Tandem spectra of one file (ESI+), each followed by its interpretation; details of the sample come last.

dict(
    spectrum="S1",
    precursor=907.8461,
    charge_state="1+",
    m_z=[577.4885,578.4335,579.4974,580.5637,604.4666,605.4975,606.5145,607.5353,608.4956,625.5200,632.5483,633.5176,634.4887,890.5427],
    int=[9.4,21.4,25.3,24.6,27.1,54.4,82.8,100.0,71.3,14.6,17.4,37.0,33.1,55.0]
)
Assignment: Best ion formula, uncertain: C57H112NO6+. What was isolated is the M+1 isotope of that ion. Elutes at 27.0 min.

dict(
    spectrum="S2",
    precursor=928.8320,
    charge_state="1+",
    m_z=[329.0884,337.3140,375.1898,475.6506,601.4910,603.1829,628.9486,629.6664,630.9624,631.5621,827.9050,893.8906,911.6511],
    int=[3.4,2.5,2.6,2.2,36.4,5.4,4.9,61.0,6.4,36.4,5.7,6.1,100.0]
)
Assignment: Best ion formula, uncertain: C59H110NO6+. Much of the strong signal is not assigned to this ion. Elutes at 26.0 min.

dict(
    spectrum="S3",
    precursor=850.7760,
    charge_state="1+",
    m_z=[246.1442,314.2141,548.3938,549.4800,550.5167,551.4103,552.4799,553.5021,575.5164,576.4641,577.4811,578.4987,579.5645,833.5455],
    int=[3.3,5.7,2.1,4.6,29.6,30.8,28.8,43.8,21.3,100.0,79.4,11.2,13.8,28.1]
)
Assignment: Best ion formula, uncertain: C53H102NO6+. What was isolated is the M+2 isotope of that ion. Elutes at 24.5 min.

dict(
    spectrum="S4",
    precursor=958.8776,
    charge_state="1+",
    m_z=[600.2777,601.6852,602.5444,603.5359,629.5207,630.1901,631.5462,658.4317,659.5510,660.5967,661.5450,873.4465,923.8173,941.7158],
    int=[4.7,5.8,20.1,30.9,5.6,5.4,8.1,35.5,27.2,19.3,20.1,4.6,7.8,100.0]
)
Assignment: Ion formula C61H116NO6+; adduct and structure open. Much of the strong signal is not assigned to this ion. Elutes at 27.3 min.

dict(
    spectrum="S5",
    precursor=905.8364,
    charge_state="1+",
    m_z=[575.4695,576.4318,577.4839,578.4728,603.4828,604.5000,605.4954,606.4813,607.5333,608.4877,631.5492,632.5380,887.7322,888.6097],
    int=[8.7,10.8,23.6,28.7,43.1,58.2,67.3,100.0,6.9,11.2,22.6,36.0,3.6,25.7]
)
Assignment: Best ion formula, uncertain: C57H110NO6+. What was isolated is the M+1 isotope of that ion. Elutes at 27.4 min.

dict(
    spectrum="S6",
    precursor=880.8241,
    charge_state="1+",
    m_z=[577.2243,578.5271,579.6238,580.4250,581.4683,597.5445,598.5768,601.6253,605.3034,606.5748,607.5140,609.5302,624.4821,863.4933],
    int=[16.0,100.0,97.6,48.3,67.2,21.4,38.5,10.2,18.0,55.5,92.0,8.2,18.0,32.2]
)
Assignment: Best ion formula, uncertain: C55H108NO6+. What was isolated is the M+2 isotope of that ion. Elutes at 27.0 min.

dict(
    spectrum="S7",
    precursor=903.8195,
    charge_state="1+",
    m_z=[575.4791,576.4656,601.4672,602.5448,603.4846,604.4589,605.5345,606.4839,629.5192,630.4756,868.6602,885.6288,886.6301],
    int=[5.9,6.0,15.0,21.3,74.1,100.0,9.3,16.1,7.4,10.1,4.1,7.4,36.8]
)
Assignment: Best ion formula, uncertain: C57H108NO6+. What was isolated is the M+1 isotope of that ion. Elutes at 25.8 min.

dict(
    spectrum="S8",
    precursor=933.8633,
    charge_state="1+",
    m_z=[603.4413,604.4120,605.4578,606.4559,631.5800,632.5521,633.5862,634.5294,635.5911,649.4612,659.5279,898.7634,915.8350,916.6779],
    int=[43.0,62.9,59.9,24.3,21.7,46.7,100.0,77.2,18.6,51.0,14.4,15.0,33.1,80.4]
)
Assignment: Best ion formula, uncertain: C58H113N2O6+. Another ion of the same compound would help confirm this. Much of the strong signal is not assigned to this ion. Elutes at 27.0 min.

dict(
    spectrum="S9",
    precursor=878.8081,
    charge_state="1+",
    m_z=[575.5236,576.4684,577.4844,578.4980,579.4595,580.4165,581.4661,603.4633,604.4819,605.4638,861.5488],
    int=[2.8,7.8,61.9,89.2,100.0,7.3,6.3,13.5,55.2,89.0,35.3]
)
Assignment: Best ion formula, uncertain: C55H108NO6+. This scan alone may not settle the call. Much of the strong signal is not assigned to this ion. Elutes at 26.5 min.

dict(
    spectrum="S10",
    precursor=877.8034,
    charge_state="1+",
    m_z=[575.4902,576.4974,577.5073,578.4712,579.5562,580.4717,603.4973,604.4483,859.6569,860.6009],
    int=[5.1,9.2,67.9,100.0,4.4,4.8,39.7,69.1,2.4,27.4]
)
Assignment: Best ion formula, uncertain: C55H106NO6+. What was isolated is the M+1 isotope of that ion. Elutes at 25.6 min.

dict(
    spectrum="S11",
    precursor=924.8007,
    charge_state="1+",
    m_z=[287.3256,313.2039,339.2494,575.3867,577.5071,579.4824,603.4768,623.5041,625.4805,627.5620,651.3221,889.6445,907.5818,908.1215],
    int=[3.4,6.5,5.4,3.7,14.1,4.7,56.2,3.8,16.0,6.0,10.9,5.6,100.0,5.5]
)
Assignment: Best ion formula, uncertain: C59H106NO6+. Much of the strong signal is not assigned to this ion. Elutes at 24.6 min.

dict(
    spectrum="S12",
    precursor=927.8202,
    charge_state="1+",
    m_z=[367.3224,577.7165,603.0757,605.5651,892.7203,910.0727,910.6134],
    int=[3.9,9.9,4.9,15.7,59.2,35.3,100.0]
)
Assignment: Best ion formula, uncertain: C59H108NO6+. What was isolated is the M+1 isotope of that ion. Elutes at 25.5 min.

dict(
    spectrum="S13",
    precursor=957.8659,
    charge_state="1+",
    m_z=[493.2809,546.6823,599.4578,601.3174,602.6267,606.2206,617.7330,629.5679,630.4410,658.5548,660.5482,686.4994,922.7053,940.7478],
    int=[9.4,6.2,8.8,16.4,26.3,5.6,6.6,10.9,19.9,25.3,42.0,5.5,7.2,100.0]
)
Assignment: Best ion formula, uncertain: C60H113N2O6+. Another ion of the same compound would help confirm this. Much of the strong signal is not assigned to this ion. Elutes at 26.8 min.

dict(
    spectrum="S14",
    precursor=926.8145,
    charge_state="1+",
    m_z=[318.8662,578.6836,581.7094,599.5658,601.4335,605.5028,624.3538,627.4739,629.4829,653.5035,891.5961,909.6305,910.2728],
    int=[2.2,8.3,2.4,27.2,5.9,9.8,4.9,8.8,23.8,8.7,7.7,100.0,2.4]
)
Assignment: Best ion formula, uncertain: C59H108NO6+. Much of the strong signal is not assigned to this ion. Elutes at 24.8 min.

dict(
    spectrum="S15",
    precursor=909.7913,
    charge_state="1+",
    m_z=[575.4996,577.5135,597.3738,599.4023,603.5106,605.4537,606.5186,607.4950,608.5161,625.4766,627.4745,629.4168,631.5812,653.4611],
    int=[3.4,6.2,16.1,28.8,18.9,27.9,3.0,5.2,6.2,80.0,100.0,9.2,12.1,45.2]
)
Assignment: Best ion formula, uncertain: C57H106NaO6+. Another ion of the same compound would help confirm this. Much of the strong signal is not assigned to this ion. Elutes at 27.6 min.

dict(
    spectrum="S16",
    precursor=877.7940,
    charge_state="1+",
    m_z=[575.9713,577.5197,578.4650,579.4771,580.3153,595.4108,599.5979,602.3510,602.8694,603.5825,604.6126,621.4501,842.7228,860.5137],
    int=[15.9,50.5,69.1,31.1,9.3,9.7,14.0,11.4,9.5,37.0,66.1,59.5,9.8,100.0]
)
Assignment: Best ion formula, uncertain: C54H105N2O6+. Another ion of the same compound would help confirm this. Elutes at 24.6 min.
Peak formulas, by exact mass: 603.5825 = C39H75N2O2+; 599.5979 = C38H79O4+; 579.4771 = C34H63N2O5+

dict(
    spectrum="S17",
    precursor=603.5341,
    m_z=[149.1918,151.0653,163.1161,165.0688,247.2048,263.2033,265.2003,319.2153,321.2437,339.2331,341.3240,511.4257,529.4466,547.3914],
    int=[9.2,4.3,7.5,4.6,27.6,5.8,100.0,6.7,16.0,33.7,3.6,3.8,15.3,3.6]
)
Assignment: Best ion formula, uncertain: C39H71O4+. Much of the strong signal is not assigned to this ion. Elutes at 26.1 min.

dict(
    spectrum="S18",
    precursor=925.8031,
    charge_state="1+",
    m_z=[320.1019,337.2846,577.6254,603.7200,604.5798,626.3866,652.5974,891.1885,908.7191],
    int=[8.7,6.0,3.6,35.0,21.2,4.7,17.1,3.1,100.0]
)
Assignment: Best ion formula, uncertain: C59H106NO6+. What was isolated is the M+1 isotope of that ion. Elutes at 24.6 min.

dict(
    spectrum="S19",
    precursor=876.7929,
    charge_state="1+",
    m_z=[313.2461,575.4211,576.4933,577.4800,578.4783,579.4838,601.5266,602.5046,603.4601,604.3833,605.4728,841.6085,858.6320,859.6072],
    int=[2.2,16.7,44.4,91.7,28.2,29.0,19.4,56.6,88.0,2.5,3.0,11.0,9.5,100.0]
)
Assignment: Best ion formula, uncertain: C55H106NO6+. This scan alone may not settle the call. Much of the strong signal is not assigned to this ion. Elutes at 25.3 min.

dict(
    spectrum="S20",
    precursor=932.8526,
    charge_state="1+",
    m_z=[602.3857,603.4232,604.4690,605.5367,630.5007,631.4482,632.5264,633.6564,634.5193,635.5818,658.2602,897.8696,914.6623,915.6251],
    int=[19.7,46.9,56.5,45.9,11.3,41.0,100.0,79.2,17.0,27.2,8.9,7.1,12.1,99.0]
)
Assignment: Best ion formula, uncertain: C59H112NO6+. What was isolated is the M+2 isotope of that ion. Elutes at 26.6 min.

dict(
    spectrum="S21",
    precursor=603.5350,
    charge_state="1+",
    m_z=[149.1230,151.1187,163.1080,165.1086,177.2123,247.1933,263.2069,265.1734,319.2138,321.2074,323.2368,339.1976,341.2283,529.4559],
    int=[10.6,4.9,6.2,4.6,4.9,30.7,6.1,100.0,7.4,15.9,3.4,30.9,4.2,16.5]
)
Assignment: Best ion formula, uncertain: C39H71O4+. Much of the strong signal is not assigned to this ion. Elutes at 26.2 min.

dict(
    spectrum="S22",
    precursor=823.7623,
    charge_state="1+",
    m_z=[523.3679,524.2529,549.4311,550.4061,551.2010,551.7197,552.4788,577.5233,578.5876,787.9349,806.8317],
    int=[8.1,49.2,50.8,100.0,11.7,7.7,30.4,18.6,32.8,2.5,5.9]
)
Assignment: Best ion formula, uncertain: C51H100NO6+. What was isolated is the M+1 isotope of that ion. Elutes at 25.1 min.

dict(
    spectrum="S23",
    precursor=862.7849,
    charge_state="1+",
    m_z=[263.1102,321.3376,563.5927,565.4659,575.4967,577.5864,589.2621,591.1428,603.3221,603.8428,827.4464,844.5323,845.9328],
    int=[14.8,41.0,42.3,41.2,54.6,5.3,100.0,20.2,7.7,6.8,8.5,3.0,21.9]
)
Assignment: Best ion formula, uncertain: C54H104NO6+. Much of the strong signal is not assigned to this ion. Elutes at 25.4 min.

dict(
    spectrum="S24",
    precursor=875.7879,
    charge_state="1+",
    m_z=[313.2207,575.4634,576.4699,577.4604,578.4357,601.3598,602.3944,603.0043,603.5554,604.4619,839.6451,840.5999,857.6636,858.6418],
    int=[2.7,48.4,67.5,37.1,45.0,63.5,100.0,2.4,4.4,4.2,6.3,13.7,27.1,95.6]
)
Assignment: Best ion formula, uncertain: C55H104NO6+. What was isolated is the M+1 isotope of that ion. Elutes at 24.6 min.

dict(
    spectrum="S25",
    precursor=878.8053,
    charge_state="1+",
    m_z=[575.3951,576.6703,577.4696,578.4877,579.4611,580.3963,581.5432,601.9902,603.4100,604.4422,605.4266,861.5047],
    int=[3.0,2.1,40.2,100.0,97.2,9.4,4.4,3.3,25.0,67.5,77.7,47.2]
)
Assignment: Best ion formula, uncertain: C55H106NO6+. What was isolated is the M+2 isotope of that ion. Elutes at 25.4 min.

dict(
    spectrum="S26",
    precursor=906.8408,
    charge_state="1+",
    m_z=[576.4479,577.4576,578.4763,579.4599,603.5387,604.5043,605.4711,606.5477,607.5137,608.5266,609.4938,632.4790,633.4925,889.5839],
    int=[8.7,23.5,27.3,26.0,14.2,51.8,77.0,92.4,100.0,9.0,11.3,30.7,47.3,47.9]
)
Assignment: Best ion formula, uncertain: C57H112NO6+. This scan alone may not settle the call. Much of the strong signal is not assigned to this ion. Elutes at 27.5 min.

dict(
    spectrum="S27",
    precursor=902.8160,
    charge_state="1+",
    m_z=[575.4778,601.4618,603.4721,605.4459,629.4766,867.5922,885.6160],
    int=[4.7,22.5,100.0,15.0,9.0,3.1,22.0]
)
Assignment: Best ion formula, uncertain: C57H108NO6+. This scan alone may not settle the call. Much of the strong signal is not assigned to this ion. Elutes at 26.4 min.

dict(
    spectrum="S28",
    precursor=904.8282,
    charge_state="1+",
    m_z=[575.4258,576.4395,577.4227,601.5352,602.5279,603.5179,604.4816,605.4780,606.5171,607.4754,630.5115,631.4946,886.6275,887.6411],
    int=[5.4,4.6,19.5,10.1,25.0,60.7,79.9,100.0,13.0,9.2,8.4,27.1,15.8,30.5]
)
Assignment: Best ion formula, uncertain: C57H110NO6+. This scan alone may not settle the call. Much of the strong signal is not assigned to this ion. Elutes at 26.5 min.

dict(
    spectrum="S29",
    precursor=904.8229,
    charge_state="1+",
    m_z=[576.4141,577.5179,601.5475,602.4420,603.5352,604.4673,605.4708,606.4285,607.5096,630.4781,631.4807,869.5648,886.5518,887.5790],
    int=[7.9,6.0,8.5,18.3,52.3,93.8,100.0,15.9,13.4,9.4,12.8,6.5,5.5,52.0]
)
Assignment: Best ion formula, uncertain: C57H108NO6+. What was isolated is the M+2 isotope of that ion. Elutes at 25.5 min.

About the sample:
Organism or sample type: Mus musculus
MS platform: LTQ-FT Thermo Scientific
Study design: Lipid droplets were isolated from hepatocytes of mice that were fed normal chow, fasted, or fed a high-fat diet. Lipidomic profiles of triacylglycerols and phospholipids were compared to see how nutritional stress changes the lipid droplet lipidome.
Genotype: wild type
Method: TG positive mode LC-MS, LTQ ion trap
Treatment: fasted, normal chow diet
Material: hepatocyte lipid droplets
Title: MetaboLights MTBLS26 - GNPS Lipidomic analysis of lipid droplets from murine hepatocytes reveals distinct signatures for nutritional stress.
